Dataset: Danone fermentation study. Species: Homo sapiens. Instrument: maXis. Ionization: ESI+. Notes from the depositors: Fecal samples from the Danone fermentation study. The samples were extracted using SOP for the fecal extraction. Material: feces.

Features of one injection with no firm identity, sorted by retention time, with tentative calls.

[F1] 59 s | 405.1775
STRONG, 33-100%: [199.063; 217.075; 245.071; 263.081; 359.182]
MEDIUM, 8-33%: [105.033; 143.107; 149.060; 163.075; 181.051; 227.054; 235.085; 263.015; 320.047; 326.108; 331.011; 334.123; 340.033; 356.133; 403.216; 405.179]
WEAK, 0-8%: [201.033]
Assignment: Best ion formula, uncertain: C22H26N2NaO4+. A better scan would help confirm this.
Peaks: 405.179 C22H26N2NaO4+ (precursor); 263.081 C16H11N2O2+; 235.085 C13H12N2NaO+; 217.075 C15H9N2+; 199.063 C12H9NO2+•; 163.075 C10H11O2+; 149.060 C9H9O2+; 143.107 C8H15O2+; 105.033 C7H5O+

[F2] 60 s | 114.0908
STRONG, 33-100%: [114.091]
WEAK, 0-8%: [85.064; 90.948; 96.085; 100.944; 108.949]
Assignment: The ion is C6H12NO+. A better scan would help confirm this.

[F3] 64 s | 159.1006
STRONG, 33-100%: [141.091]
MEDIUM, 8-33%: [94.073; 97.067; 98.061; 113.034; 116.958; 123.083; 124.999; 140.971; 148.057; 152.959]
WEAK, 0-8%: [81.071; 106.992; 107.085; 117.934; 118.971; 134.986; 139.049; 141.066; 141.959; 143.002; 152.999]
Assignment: Likely formula C8H14O3 ([M+H]+, ion C8H15O3+). A better scan would help confirm this.
Peaks: 141.091 C8H13O2+ (H2O lost)
